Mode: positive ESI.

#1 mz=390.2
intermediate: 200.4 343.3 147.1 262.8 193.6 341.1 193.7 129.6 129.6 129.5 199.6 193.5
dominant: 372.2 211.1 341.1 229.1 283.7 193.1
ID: Best ion formula, uncertain: C19H36NO7+. This scan alone may not settle the call. Elutes at 5.5 min.

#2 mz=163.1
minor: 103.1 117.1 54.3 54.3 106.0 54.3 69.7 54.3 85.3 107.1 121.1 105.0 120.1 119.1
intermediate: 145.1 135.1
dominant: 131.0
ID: Ion formula C10H11O2+; adduct and structure open. This scan alone may not settle the call. Confidence 0.97. Elutes at 5.1 min.

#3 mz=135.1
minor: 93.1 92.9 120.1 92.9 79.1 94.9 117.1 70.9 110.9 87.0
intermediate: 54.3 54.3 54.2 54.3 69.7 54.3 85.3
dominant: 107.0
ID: Best ion formula, uncertain: C9H11O+. This ion alone may not settle the call. Elutes at 4.5 min.

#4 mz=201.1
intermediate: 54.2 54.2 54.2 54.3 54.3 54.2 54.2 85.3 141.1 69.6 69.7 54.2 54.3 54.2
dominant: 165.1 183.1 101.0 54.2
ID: Ion formula C10H17O4+; adduct and structure open. This scan alone may not settle the call. Elutes at 5.9 min.

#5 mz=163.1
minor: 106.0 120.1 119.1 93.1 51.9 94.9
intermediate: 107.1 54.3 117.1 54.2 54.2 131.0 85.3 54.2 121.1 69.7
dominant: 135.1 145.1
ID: Ion formula C10H11O2+; adduct and structure open. This scan alone may not settle the call. Elutes at 5.8 min.

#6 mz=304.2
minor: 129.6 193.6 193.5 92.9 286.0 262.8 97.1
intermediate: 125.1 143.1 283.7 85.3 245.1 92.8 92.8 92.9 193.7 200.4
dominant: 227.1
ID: Best ion formula, uncertain: C15H30NO5+. This scan alone may not settle the call. Confidence 0.75. Elutes at 4.7 min.

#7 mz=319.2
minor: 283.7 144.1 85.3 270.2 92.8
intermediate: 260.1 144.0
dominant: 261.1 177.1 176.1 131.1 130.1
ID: Best ion formula, uncertain: C17H23N2O4+. This scan alone may not settle the call. Elutes at 5.3 min.

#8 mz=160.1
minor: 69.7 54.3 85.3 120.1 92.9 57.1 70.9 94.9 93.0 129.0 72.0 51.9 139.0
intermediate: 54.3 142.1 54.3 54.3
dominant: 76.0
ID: C7H14NO3+; most likely C7H13NO3 as [M+H]+. No structure assigned. This scan alone may not settle the call. Confidence 0.85. Elutes at 4.2 min.
Ranked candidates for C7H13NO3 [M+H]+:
  2-methylbutyrylglycine, CCC(C)C(=O)NCC(=O)O 35%
  Isovalerylglycine, CC(C)CC(=O)NCC(=O)O 11%
  something else 54%

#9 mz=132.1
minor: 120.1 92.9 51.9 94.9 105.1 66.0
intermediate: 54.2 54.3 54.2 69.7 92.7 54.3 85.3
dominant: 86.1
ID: Ion formula C6H14NO2+; adduct and structure open. This scan alone may not settle the call. Elutes at 5.3 min.

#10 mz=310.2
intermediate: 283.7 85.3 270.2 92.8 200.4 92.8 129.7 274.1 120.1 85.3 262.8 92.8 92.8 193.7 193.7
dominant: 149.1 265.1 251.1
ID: Best ion formula, uncertain: C16H24NO5+. This scan alone may not settle the call. Elutes at 4.8 min.

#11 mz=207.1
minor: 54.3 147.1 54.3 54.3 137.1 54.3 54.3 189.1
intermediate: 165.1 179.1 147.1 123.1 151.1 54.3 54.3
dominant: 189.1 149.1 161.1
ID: Ion formula C13H19O2+; adduct and structure open. This scan alone may not settle the call. Confidence 0.92. Elutes at 5.0 min.
Ranked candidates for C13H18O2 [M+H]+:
  4-Oxo-b-ionone, CC(=O)C=CC1=C(C)C(=O)CCC1(C)C 20%
  CC1=CCC2(O1)C(C)=CC(=O)CC2(C)C 16%
  3,5,5-trimethyl-4-[(E)-3-oxobut-1-enyl]cyclohex-2-en-1-one, CC(=O)C=CC1C(C)=CC(=O)CC1(C)C 5%
  3,5,5-trimethyl-2-[(E)-3-oxobut-1-enyl]cyclohex-2-en-1-one, CC(=O)C=CC1=C(C)CC(C)(C)CC1=O 3%
  CC1=C2CC(C)CC(=O)C2(C)CCC1=O 3%
  something else 53%

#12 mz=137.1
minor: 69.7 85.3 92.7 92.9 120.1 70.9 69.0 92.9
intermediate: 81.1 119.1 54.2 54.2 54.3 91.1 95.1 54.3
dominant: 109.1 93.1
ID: C8H9O2+; most likely C8H8O2 as [M+H]+. No structure assigned. This scan alone may not settle the call. Confidence 0.77. Elutes at 5.4 min.
Ranked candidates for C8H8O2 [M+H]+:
  alpha-Methyl-2-furanacrolein, CC(C=O)=Cc1ccco1 18%
  3-(5-Methyl-2-furyl)prop-2-enal, Cc1ccc(C=CC=O)o1 7%
  3-(3-Furanyl)-2-methyl-2-propenal, CC(C=O)=Cc1ccoc1 4%
  something else 71%

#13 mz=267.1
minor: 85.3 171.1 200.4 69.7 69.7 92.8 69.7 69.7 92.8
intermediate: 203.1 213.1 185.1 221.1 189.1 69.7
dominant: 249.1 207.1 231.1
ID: C14H19O5+; most likely C14H18O5 as [M+H]+. No structure assigned. This scan alone may not settle the call. Confidence 0.82. Elutes at 4.5 min.
Ranked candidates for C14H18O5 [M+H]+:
  CC(C)(O)C1Cc2c(ccc(CCC(=O)O)c2O)O1 9%
  CC(C)(O)C1Cc2ccc(CCC(=O)O)c(O)c2O1 7%
  CC(C)(O)C1Cc2cc(CCC(=O)O)c(O)cc2O1 (in silico) 3%
  something else 81%

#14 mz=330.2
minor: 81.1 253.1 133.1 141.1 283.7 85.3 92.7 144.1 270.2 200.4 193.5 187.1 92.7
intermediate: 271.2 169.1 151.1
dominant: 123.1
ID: Best ion formula, uncertain: C17H32NO5+. This scan alone may not settle the call. Confidence 0.88. Elutes at 5.9 min.

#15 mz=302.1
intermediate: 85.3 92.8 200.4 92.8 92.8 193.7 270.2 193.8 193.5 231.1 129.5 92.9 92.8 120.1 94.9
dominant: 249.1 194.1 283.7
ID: Ion formula C13H20NO7+; adduct and structure open. This scan alone may not settle the call. Elutes at 5.6 min.

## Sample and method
Species: Homo sapiens
MS platform: LTQ Orbitrap
Time: 60 min
Method: positive ionization, DDA, LTQ Orbitrap
Material: urine
Treatment: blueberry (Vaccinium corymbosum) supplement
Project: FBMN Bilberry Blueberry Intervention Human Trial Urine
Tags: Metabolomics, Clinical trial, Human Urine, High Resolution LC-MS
